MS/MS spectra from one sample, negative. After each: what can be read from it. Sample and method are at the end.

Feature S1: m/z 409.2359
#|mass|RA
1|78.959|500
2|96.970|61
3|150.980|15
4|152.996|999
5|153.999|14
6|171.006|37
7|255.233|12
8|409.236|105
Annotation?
Probably LPA 16:0, C19H39O7P, as [M-H]-. (p = 0.84). Collision energy 27.5.
Annotated peaks: 409.236: C19H38O7P- (precursor) | 152.996: C3H6O5P- | 96.970: H2O4P- | 78.959: O3P-

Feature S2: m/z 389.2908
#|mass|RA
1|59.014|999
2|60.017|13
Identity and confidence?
Tentative composition C21H41O6-. (p = 0.82). Collision energy 27.5.
Annotated peaks: 59.014: C2H3O2-

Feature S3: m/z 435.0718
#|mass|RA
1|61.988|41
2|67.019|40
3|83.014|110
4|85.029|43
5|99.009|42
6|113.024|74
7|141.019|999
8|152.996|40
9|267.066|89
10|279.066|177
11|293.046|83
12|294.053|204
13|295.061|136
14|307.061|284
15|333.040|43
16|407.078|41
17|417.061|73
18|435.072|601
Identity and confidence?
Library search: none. Formula candidates: C15H19N2O11S- 0.77. Top candidate: [M-H]- of C15H20N2O11S. Assuming C15H19N2O11S-: peaks explained: 417.061 C15H17N2O10S-, 407.078 C14H19N2O10S-, 333.040 C11H13N2O8S-, 307.061 C10H15N2O7S-, 295.061 C9H15N2O7S-, 293.046 C9H13N2O7S-, 279.066 C9H15N2O6S-, 267.066 C8H15N2O6S-, 141.019 C6H5O4-, 113.024 C5H5O3-, 99.009 C4H3O3-, 85.029 C4H5O2-, 83.014 C4H3O2-, 67.019 C4H3O-. Collision energy 27.5.

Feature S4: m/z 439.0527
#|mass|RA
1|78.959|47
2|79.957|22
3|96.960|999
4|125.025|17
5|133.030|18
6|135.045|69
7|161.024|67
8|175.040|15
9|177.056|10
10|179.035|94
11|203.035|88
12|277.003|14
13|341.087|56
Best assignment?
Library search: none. Formula candidates: C22H16ClN2O4S- 0.36. Collision energy 27.5.

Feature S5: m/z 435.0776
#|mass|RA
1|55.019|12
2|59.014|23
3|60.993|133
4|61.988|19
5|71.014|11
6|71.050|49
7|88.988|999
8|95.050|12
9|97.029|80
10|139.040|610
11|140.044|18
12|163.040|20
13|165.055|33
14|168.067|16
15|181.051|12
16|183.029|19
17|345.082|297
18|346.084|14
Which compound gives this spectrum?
Tentative composition C16H19O14-. (p = 0.78). Collision energy 27.5.
Annotated peaks: 345.082: C14H17O10- (loss of C2H2O4) | 139.040: C7H7O3- | 97.029: C5H5O2- | 88.988: C2HO4- | 71.050: C4H7O- | 60.993: CHO3-

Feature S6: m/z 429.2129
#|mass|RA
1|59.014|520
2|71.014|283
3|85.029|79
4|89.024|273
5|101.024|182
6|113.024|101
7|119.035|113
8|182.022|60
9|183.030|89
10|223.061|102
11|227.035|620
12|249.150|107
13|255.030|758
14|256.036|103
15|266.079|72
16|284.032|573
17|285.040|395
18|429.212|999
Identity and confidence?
Tentative composition C21H33O9-. (p = 0.61). Collision energy 27.5.
Annotated peaks: 429.212: C21H33O9- (precursor) | 249.150: C15H21O3- | 227.035: C13H7O4- | 223.061: C11H11O5- | 183.030: C8H7O5- | 119.035: C4H7O4- | 113.024: C5H5O3- | 101.024: C4H5O3- | 89.024: C3H5O3- | 85.029: C4H5O2- | 71.014: C3H3O2- | 59.014: C2H3O2-

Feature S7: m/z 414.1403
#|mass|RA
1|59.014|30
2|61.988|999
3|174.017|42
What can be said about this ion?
Tentative composition C18H24NO10-. (p = 0.54). Collision energy 27.5.

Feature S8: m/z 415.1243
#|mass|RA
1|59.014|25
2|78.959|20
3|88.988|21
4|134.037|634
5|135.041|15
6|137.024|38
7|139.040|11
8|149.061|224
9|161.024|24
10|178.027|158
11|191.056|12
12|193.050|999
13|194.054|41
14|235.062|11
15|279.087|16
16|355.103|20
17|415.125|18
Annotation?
[M+CH3COO]- of C16H20O9; a weak lead is COc1cc(C=CC(=O)O)ccc1OC1OC(CO)C(O)C(O)C1O or something close to it. Likely class: Organooxygen compounds. (p = 0.51). Collision energy 27.5.
Annotated peaks: 415.125: C18H23O11- (precursor) | 193.050: C10H9O4- | 178.027: C9H6O4-• | 149.061: C9H9O2- | 134.037: C8H6O2-•
Structure candidates for C16H20O9 [M+CH3COO]-, most likely first: 0.13 COc1cc(C=CC(=O)O)ccc1OC1OC(CO)C(O)C(O)C1O | 0.03 COc1ccc(C=CC(=O)O)cc1OC1OC(CO)C(O)C(O)C1O | 0.84 none of these

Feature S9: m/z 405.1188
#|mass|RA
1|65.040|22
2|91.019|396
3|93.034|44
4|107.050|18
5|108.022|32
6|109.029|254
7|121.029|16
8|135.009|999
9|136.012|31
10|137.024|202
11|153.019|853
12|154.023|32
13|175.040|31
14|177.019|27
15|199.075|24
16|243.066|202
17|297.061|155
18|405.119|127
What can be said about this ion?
[M-H]- of C20H22O9; a weak lead is O=C(OCc1ccccc1)c1ccc(OC2OC(CO)C(O)C(O)C2O)cc1O or something close to it. (p = 0.52). Collision energy 27.5.
Annotated peaks: 405.119: C20H21O9- (precursor) | 297.061: C13H13O8- | 243.066: C14H11O4- | 153.019: C7H5O4- | 137.024: C7H5O3- | 109.029: C6H5O2- | 93.034: C6H5O-
Structure candidates for C20H22O9 [M-H]-, most likely first: 0.30 O=C(OCc1ccccc1)c1c(O)cccc1OC1OC(CO)C(O)C(O)C1O | 0.03 O=C(OCc1ccccc1)c1ccc(OC2OC(CO)C(O)C(O)C2O)cc1O | 0.03 trichocarpin, O=C(OCc1ccccc1)c1cc(O)ccc1OC1OC(CO)C(O)C(O)C1O | 0.64 none of these

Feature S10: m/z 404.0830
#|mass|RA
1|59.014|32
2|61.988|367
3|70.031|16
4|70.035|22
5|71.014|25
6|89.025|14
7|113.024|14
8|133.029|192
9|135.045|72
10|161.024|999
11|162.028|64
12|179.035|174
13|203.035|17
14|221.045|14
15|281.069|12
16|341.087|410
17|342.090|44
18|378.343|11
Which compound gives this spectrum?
Tentative composition C15H18NO12-. (p = 0.63). Collision energy 27.5.
Annotated peaks: 179.035: C9H7O4- | 161.024: C9H5O3- | 135.045: C8H7O2- | 133.029: C8H5O2-

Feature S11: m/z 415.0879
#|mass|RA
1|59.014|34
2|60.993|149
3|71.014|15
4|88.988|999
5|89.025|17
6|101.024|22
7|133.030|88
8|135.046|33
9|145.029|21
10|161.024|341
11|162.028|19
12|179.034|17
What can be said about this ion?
Tentative composition C17H19O12-. (p = 0.51). Collision energy 27.5.
Annotated peaks: 161.024: C9H5O3- | 133.030: C8H5O2- | 88.988: C2HO4- | 60.993: CHO3-

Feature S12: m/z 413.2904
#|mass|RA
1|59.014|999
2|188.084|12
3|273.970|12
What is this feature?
C23H41O6-; most likely C23H42O6 as [M-H]-. No structure assigned. (p = 0.89). Collision energy 27.5.
Annotated peaks: 59.014: C2H3O2-

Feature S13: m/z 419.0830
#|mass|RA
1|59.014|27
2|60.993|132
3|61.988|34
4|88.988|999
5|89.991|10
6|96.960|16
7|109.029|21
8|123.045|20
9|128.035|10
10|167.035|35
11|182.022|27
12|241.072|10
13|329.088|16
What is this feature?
Tentative composition C16H19O13-. (p = 0.58). Collision energy 27.5.
Annotated peaks: 88.988: C2HO4- | 60.993: CHO3-

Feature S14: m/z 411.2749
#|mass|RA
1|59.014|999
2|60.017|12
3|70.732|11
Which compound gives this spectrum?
Tentative composition C23H39O6-. (p = 0.56). Collision energy 27.5.
Annotated peaks: 59.014: C2H3O2-

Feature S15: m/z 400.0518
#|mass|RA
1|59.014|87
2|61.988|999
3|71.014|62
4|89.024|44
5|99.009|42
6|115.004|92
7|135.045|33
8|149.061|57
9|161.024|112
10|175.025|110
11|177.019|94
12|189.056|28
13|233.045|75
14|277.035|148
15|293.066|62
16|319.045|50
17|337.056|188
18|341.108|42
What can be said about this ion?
Tentative composition C15H14NO12-. (p = 0.57). Collision energy 27.5.
Annotated peaks: 293.066: C14H13O7- | 277.035: C13H9O7- | 233.045: C12H9O5- | 177.019: C9H5O4- | 175.025: C6H7O6- | 161.024: C9H5O3- | 149.061: C9H9O2- | 115.004: C4H3O4- | 99.009: C4H3O3- | 89.024: C3H5O3- | 71.014: C3H3O2- | 59.014: C2H3O2-

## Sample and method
Source given for the study: Pleuropterus multiflorus
Instrument: Q Exactive
Study: Reference metabolome of Pleuropterus multiflorus, several tissues, redundant spectra removed
